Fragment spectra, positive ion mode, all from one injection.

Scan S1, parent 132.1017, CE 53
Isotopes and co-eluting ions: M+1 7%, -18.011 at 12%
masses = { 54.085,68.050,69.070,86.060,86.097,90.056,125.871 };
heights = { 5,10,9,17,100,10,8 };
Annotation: [M+H]+ of C6H13NO2; a weak lead is Leucine, CC(C)CC(N)C(=O)O or something close to it. Class: Carboxylic acids and derivatives. RT 14.4 min.
Peaks:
  68.050 = C4H6N+ (loss of C2H8O2)
  69.070 = C5H9+ (loss of CH5NO2)
  86.060 = C4H8NO+ (loss of C2H6O)
  86.097 = C5H12N+ (loss of CH2O2)
  90.056 = C3H8NO2+ (loss of C3H6)
Structure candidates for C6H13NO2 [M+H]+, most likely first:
  Leucine, CC(C)CC(N)C(=O)O 54%
  Isoleucine, CCC(C)C(N)C(=O)O 6%
  other 40%

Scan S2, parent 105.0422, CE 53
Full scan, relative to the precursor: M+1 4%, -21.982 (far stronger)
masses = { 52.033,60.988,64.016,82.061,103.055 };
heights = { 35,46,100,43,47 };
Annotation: Tentative composition C4H6N2Na+. RT 14.4 min.

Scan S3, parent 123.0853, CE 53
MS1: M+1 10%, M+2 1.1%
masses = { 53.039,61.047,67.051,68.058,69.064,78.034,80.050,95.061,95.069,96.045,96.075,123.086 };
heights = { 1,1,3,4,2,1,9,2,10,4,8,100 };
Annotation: Neutral losses: HCN to 96.075. No formula scored well. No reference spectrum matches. RT 14.4 min.

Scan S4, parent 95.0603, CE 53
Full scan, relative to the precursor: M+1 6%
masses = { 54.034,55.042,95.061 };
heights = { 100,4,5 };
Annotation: The ion is C5H7N2+. RT 14.4 min.
Peaks:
  54.034 = C3H4N+ (loss of C2H3N)
  95.061 = precursor

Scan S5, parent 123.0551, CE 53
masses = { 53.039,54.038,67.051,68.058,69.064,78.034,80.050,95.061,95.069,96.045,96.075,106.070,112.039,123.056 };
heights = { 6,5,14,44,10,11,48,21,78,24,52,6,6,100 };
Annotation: The ion is C6H7N2O+. The spectrum may be mixed. RT 14.4 min.

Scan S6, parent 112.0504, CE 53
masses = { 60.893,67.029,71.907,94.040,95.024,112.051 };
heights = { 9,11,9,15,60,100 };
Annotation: [M+H]+ of C4H5N3O; a weak lead is Cytosine, N=c1ccnc(O)[nH]1 or something close to it. RT 14.3 min.
Peaks:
  67.029 = C3H3N2+ (loss of CH3NO)
  94.040 = C4H4N3+ (loss of H2O)
  95.024 = C4H3N2O+ (loss of NH3)
  112.051 = precursor
Structure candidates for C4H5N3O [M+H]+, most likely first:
  Cytosine, N=c1ccnc(O)[nH]1 25%
  4-methanimidoyl-1,3-dihydroimidazol-2-one, N=Cc1c[nH]c(=O)[nH]1 6%
  Isocytosine, Nc1nc(=O)cc[nH]1 6%
  other 63%

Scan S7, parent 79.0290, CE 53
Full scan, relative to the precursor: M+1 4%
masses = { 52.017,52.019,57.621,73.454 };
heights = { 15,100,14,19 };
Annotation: Tentative composition C4H3N2+. RT 14.3 min.
Peaks:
  52.019 = C3H2N+ (loss of HCN)

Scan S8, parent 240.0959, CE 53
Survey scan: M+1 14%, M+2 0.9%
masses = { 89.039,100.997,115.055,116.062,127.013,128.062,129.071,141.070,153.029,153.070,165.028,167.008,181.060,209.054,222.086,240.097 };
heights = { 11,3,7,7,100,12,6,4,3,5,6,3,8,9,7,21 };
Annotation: The ion is C13H17ClNO+. The selected precursor is its M+2 isotope peak. RT 14.3 min.

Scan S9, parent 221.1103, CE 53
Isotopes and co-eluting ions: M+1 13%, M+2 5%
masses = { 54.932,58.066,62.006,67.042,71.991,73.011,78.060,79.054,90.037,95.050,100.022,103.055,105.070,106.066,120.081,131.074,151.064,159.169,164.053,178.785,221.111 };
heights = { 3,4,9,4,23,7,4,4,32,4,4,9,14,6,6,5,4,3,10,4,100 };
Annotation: Tentatively Xylazine, Cc1cccc(C)c1NC1=NCCCS1 (C12H16N2S, [M+H]+). Class: Benzene and substituted derivatives. RT 14.5 min.
Peaks:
  58.066 = C3H8N+
  62.006 = CH4NS+
  71.991 = C2H2NS+
  73.011 = C3H5S+
  79.054 = C6H7+
  90.037 = C3H8NS+
  100.022 = C4H6NS+
  103.055 = C8H7+
  105.070 = C8H9+
  106.066 = C7H8N+
  120.081 = C8H10N+
  131.074 = C9H9N+•
  164.053 = C9H10NS+ (loss of C3H7N)
  221.111 = precursor
Structure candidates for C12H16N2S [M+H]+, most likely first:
  Xylazine, Cc1cccc(C)c1NC1=NCCCS1 52%
  other 48%

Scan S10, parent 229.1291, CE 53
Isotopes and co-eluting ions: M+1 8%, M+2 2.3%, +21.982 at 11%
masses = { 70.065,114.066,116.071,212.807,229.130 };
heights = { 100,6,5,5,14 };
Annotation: Likely CC1NC(=NCCCC(N)C(=O)O)N=C1O (C9H16N4O3, [M+H]+). Class: Carboxylic acids and derivatives. RT 14.3 min.
Peaks:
  70.065 = C4H8N+
  114.066 = C4H8N3O+
  116.071 = C5H10NO2+
  229.130 = precursor
Structure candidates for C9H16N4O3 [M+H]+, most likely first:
  CC1NC(=NCCCC(N)C(=O)O)N=C1O 86%
  other 14%

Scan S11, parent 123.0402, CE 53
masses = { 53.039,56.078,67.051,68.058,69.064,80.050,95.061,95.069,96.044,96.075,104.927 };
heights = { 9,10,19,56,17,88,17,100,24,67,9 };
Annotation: No formula scored well. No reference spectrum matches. The spectrum may be mixed. RT 14.3 min.

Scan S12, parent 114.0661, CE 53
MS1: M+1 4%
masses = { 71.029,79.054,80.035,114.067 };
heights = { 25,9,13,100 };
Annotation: Tentative composition C4H8N3O+. This scan alone may not settle the call. RT 14.5 min.

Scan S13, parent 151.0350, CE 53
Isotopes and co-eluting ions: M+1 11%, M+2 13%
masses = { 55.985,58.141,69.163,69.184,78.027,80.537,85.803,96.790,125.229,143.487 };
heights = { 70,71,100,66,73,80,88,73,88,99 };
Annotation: Likely magnesium adduct ion: MgC5H7N2O2+. This scan alone may not settle the call. RT 14.4 min.

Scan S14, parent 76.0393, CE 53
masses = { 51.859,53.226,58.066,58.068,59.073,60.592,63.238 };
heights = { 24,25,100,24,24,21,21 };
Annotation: Tentative composition C2H6NO2+. Much of the strong signal is not assigned to this ion. RT 14.3 min.

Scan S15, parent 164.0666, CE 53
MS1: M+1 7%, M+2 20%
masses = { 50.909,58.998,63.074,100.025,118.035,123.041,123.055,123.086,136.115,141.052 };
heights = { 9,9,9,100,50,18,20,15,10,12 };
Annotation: Likely magnesium adduct ion: MgC6H10N3O+. RT 14.4 min.

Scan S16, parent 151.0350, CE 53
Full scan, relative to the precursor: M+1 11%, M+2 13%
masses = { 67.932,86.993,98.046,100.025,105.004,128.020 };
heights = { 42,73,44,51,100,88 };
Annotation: Likely magnesium adduct ion: MgC5H7N2O2+. RT 14.4 min.

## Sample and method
Organism or sample type: Rattus norvegicus
Acquired on: Thermo Q Exactive Orbitrap
Study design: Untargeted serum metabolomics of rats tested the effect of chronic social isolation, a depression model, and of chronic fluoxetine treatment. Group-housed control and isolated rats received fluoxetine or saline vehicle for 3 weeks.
Time: 3 weeks treatment
Dose: 15 mg/kg/day
Treatment: fluoxetine
Health: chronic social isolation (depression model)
Material: serum
Study: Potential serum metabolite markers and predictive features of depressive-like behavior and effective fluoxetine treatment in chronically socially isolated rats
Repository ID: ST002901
